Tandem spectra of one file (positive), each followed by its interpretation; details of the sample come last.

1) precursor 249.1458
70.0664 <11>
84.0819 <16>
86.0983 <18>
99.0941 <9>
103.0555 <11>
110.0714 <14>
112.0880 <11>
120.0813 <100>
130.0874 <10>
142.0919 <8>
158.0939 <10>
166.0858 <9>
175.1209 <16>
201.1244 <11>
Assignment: Small ions: 130.0874 C6H12NO2+, 110.0714 C5H8N3+, 84.0819 C5H10N+. Often a marker: 84.0819 (lysine or pipecolate immonium); isomers are possible. RT = 50 s

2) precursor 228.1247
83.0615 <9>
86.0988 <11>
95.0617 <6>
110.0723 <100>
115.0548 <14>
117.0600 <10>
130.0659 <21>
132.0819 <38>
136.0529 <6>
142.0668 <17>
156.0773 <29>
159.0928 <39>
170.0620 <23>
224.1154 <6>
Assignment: Tentative formulas, best first: C12H14N5+ (45% of fragment height). Small ions: 159.0928 C10H11N2+, 83.0615 C4H7N2+. Often a marker: 159.0928 (tryptophan immonium); isomers are possible. RT = 92 s

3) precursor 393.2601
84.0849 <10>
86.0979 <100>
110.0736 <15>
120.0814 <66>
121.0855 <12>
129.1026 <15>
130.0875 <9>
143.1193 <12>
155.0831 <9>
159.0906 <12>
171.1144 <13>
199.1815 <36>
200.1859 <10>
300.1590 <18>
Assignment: Small ions: 143.1193 C7H15N2O+, 130.0875 C6H12NO2+. RT = 221 s

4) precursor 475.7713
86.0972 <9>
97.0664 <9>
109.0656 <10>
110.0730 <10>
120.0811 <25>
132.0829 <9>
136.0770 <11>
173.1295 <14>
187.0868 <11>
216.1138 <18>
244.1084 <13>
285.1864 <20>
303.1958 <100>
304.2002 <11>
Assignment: Small ions: 173.1295 C8H17N2O2+, 109.0656 C7H9O+, 86.0972 C5H12N+. RT = 230 s

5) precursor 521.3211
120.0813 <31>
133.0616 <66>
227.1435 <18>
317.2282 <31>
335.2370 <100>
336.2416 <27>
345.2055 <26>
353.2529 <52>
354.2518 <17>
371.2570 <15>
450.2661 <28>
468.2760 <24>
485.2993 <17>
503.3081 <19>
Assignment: Unassigned. RT = 254 s

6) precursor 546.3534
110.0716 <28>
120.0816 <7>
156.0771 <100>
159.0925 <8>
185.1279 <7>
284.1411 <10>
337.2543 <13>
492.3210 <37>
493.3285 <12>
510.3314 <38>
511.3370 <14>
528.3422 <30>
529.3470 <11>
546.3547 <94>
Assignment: Tentatively His-CA, CC(CCC(=O)NC(Cc1cnc[nH]1)C(=O)O)C1CCC2C3C(O)CC4CC(O)CCC4(C)C3CC(O)C12C (C30H47N3O6, [M+H]+). Class: Steroids and steroid derivatives. RT = 258 s.
Structure candidates for C30H47N3O6 [M+H]+, most likely first: His-CA, CC(CCC(=O)NC(Cc1cnc[nH]1)C(=O)O)C1CCC2C3C(O)CC4CC(O)CCC4(C)C3CC(O)C12C: 0.51; other: 0.49
Fragment ions: 546.3547: C30H48N3O6+ (precursor); 493.3285: C27H45N2O6+ loss of C3H3N; 492.3210: C27H44N2O6+•; 337.2543: C24H33O+; 284.1411: C16H18N3O2+; 159.0925: C10H11N2+; 156.0771: C6H10N3O2+; 110.0716: C5H8N3+

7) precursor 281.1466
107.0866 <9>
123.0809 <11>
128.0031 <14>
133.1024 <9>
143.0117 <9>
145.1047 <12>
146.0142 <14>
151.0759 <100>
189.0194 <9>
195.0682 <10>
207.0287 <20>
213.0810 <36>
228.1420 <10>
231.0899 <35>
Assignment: Small ions: 123.0809 C8H11O+, 107.0866 C8H11+. RT = 272 s

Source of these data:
Organism: Mus musculus
Mass spectrometer: impact
Method: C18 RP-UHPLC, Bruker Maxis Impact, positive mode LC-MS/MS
Tags: GNPS, Metabolomics, mus musculus
